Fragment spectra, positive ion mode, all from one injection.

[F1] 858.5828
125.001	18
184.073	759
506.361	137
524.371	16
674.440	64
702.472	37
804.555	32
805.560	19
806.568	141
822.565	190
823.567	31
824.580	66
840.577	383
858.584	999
Tentatively CCCCCCCCCCCCCCCCCC(=O)OCC(COP(=O)([O-])OCC[N+](C)(C)C)OC(=O)CCCC=CCC1C(O)CC(=O)C1C=CC(O)CCCCC or a related isomer (C46H84NO11P, [M+H]+). Observed at 9.6 min.
Fragment ions: 184.073 C5H15NO4P+; 506.361 C26H53NO6P+; 674.440 C35H65NO9P+ (C11H20O2 lost); 702.472 C37H69NO9P+ (C9H16O2 lost); 804.555 C46H79NO8P+ (3 H2O lost); 822.565 C46H81NO9P+ (2 H2O lost); 840.577 C46H83NO10P+ (H2O lost); 858.584 C46H85NO11P+ precursor

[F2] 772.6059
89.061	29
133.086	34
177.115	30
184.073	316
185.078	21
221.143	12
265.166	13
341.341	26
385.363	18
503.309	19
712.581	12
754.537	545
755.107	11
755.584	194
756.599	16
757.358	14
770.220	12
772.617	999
Precursor loses NH3 to 755.584. Small ions: 89.061 C4H9O2+. Formula: undetermined. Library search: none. Observed at 9.6 min.

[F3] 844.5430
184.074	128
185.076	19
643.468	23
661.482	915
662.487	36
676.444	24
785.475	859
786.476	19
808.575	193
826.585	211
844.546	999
Likely the lipid PC 38:6;O (C46H80NO9P, [M+Na]+). Observed at 9.6 min.
Fragment ions: 785.475 C43H71NaO9P+ (C3H9N lost); 844.546 C46H80NNaO9P+ precursor

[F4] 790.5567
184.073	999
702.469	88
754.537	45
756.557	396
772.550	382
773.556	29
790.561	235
Tentative composition C42H81NO10P+. Observed at 9.7 min.
Fragment ions: 184.073 C5H15NO4P+; 702.469 C37H69NO9P+ (C5H12O lost); 754.537 C42H77NO8P+ (2 H2O lost); 772.550 C42H79NO9P+ (H2O lost); 790.561 C42H81NO10P+ precursor

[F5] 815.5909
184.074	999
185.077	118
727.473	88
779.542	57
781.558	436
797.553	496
Ion C44H84N2O9P+, likely [M+NH4]+ of C44H80NO9P; structure open. Observed at 9.7 min.
Fragment ions: 184.074 C5H15NO4P+; 781.558 C43H78N2O8P+ (CH6O lost)

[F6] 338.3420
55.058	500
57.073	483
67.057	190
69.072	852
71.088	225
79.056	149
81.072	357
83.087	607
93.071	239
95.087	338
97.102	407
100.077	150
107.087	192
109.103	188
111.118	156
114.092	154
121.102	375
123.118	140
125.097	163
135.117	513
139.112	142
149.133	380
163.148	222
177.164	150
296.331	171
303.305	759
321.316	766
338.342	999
Composition C22H44NO+; not identified further. Observed at 9.8 min.
Fragment ions: 93.071 C7H9+; 95.087 C7H11+; 97.102 C7H13+; 100.077 C5H10NO+; 107.087 C8H11+; 109.103 C8H13+; 111.118 C8H15+; 114.092 C6H12NO+; 121.102 C9H13+; 123.118 C9H15+; 125.097 C8H13O+; 135.117 C10H15+; 139.112 C9H15O+ (C13H29N lost); 149.133 C11H17+ (C11H27NO lost); 163.148 C12H19+ (C10H25NO lost); 177.164 C13H21+ (C9H23NO lost); 296.331 C20H42N+ (C2H2O lost); 303.305 C22H39+ (H2O + NH3 lost); 321.316 C22H41O+ (NH3 lost); 338.342 C22H44NO+ precursor

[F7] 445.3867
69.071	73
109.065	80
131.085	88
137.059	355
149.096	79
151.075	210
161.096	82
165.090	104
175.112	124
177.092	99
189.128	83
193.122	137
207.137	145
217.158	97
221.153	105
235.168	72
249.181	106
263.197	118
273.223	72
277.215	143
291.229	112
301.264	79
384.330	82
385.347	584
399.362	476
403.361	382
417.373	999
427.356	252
Small ions: 69.071 C5H9+. Formula: undetermined. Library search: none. Observed at 9.8 min.

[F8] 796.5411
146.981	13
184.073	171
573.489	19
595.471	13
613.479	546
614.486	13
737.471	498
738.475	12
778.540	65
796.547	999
Precursor loses C3H9N to 737.471. Formula: undetermined. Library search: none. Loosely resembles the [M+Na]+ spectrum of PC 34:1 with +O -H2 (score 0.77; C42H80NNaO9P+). Observed at 9.8 min.

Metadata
Source: Homo sapiens
Acquired on: Q-Tof Premier
Study design: Serum metabolomics of human samples analysed by LC-MS on a Q-Tof Premier.
Sample: material: serum; method: Q-Tof Premier
Project: serum metabolomics
Repository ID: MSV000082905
